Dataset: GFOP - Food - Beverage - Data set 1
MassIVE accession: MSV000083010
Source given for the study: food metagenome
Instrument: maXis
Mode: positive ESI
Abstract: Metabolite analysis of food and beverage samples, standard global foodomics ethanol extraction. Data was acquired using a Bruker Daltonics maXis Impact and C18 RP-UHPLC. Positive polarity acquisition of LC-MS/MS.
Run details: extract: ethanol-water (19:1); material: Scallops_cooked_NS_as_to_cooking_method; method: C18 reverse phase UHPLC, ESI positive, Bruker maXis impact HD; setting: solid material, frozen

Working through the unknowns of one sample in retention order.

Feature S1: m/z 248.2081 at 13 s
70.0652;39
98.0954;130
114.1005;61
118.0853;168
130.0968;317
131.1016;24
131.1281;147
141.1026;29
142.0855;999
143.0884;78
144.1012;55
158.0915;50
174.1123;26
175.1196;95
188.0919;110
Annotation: Low-mass fragments fit 131.1281 C5H15N4+, 130.0968 C5H12N3O+, 98.0954 C6H12N+. No formula scored well. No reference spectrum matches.

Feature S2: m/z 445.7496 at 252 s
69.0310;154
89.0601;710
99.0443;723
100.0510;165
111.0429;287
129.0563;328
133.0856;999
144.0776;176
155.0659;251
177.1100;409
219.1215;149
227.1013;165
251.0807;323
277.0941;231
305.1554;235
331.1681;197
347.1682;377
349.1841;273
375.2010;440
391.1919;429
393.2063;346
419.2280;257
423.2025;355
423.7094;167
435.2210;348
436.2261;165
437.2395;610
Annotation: Low-mass fragments fit 133.0856 C6H13O3+, 99.0443 C5H7O2+, 89.0601 C4H9O2+. Often a marker: 133.0856 (polyethylene glycol unit), 89.0601 (polyethylene glycol unit); isomers are possible. No formula scored well. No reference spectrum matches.

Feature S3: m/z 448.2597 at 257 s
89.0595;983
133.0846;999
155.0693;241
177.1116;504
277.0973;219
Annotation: Low-mass fragments fit 89.0595 C4H9O2+. Often a marker: 89.0595 (polyethylene glycol unit); isomers are possible. No formula scored well. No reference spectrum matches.

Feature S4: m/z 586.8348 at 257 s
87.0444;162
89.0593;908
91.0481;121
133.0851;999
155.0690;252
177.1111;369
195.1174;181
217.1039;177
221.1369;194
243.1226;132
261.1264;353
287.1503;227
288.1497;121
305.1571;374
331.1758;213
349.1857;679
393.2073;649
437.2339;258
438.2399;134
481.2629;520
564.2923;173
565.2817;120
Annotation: Low-mass fragments fit 89.0593 C4H9O2+, 87.0444 C4H7O2+. Often a marker: 89.0593 (polyethylene glycol unit); isomers are possible. No formula scored well. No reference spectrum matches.

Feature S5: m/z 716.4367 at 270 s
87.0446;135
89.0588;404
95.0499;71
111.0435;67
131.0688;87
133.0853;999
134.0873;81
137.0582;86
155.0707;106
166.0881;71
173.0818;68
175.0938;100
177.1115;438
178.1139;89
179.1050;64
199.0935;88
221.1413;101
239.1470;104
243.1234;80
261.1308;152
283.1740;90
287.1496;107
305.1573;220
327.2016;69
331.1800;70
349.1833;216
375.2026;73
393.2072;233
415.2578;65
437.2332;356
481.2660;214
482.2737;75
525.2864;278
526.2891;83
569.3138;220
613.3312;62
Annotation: Low-mass fragments fit 111.0435 C6H7O2+, 89.0588 C4H9O2+. Often a marker: 89.0588 (polyethylene glycol unit); isomers are possible. No formula scored well. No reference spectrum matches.

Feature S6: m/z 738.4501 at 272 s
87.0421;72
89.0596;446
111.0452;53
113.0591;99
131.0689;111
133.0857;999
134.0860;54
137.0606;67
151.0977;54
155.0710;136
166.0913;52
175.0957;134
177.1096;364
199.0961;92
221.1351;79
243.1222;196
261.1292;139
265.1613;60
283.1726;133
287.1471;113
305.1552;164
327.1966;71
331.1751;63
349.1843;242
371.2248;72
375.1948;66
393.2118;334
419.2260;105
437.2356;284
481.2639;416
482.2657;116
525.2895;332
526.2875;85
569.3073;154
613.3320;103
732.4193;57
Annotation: Low-mass fragments fit 133.0857 C6H13O3+, 113.0591 C6H9O2+, 89.0596 C4H9O2+. Often a marker: 133.0857 (polyethylene glycol unit), 89.0596 (polyethylene glycol unit); isomers are possible. No formula scored well. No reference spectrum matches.

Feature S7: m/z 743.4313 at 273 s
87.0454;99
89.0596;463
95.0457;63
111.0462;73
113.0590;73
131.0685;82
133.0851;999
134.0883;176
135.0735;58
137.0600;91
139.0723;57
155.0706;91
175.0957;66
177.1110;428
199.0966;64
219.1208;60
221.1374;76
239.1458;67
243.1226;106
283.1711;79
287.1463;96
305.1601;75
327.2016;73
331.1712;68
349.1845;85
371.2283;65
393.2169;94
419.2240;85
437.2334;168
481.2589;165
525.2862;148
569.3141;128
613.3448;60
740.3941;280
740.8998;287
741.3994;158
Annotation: Low-mass fragments fit 137.0600 C8H9O2+, 89.0596 C4H9O2+. Often a marker: 89.0596 (polyethylene glycol unit); isomers are possible. No formula scored well. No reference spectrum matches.

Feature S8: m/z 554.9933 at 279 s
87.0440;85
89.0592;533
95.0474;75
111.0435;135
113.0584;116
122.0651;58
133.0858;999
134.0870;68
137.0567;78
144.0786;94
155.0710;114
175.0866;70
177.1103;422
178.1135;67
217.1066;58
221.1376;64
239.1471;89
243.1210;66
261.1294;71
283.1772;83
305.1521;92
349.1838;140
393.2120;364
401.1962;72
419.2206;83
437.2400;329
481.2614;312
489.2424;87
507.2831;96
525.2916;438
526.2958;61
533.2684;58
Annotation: Low-mass fragments fit 133.0858 C6H13O3+, 111.0435 C6H7O2+, 89.0592 C4H9O2+, 87.0440 C4H7O2+. Often a marker: 133.0858 (polyethylene glycol unit), 89.0592 (polyethylene glycol unit); isomers are possible. No formula scored well. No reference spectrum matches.

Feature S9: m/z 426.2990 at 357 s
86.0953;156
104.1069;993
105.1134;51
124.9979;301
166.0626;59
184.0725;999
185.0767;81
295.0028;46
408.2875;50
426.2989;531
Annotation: Tentatively the lipid LPC O-12:0 (C20H44NO6P, [M+H]+). (p = 0.55).
Peak formulas, by exact mass: 86.0953: C5H12N+; 104.1069: C5H14NO+; 166.0626: C5H13NO3P+; 184.0725: C5H15NO4P+; 408.2875: C20H43NO5P+ loss of H2O; 426.2989: C20H45NO6P+ (precursor)

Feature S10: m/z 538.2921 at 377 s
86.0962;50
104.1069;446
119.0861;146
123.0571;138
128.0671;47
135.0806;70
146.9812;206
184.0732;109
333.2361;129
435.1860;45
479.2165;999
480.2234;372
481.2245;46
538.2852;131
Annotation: Likely the lipid LPC 18:4 (C26H46NO7P, [M+Na]+). (p = 0.78).
Peak formulas, by exact mass: 86.0962: C5H12N+; 104.1069: C5H14NO+; 119.0861: C9H11+; 128.0671: C4H11NNaO2+; 135.0806: C9H11O+; 146.9812: C2H5NaO4P+; 479.2165: C23H37NaO7P+ loss of C3H9N; 480.2234: C23H38NaO7P+•; 538.2852: C26H46NNaO7P+ (precursor)

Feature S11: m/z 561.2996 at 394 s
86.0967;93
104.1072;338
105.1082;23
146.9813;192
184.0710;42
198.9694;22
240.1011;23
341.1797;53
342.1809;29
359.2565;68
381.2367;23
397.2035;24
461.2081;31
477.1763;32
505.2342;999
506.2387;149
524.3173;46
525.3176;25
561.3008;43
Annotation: Precursor loses C4H8 to 505.2342. Low-mass fragments fit 104.1072 C5H14NO+, 86.0967 C5H12N+. Often a marker: 104.1072 (choline); isomers are possible. No formula scored well. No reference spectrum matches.

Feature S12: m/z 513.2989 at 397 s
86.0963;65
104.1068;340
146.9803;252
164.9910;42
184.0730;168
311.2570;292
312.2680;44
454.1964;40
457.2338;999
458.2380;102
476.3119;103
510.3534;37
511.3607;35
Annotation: Precursor loses C4H8 to 457.2338. Low-mass fragments fit 104.1068 C5H14NO+, 86.0963 C5H12N+. Often a marker: 104.1068 (choline); isomers are possible. No formula scored well. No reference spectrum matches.

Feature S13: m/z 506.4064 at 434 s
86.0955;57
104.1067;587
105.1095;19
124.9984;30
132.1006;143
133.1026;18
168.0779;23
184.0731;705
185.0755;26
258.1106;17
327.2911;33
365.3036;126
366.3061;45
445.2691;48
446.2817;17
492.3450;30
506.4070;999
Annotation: Low-mass fragments fit 104.1067 C5H14NO+, 86.0955 C5H12N+. Often a marker: 104.1067 (choline); isomers are possible. No formula scored well. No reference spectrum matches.

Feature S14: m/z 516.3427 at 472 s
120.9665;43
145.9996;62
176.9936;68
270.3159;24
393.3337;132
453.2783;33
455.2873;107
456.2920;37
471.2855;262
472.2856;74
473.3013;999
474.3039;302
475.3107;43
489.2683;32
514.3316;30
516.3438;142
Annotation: Best ion formula, uncertain: C25H52NNaO6P+. Another ion of the same compound would help confirm this.

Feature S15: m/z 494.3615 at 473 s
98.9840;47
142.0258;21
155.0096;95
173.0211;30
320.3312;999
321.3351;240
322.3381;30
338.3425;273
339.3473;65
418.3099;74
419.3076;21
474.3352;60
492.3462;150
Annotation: Likely the lipid LPE O-20:1 (C25H52NO6P, [M+H]+). (p = 0.82).
Peak formulas, by exact mass: 98.9840: H4O4P+; 155.0096: C3H8O5P+; 320.3312: C22H42N+

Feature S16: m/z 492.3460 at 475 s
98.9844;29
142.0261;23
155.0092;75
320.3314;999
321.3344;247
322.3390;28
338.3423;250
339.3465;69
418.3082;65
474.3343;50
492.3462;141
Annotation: Likely the lipid LPE O-20:2 (C25H50NO6P, [M+H]+). (p = 0.88).
Peak formulas, by exact mass: 155.0092: C3H8O5P+; 320.3314: C22H42N+; 418.3082: C22H45NO4P+ loss of C3H6O2; 474.3343: C25H49NO5P+ loss of H2O; 492.3462: C25H51NO6P+ (precursor)
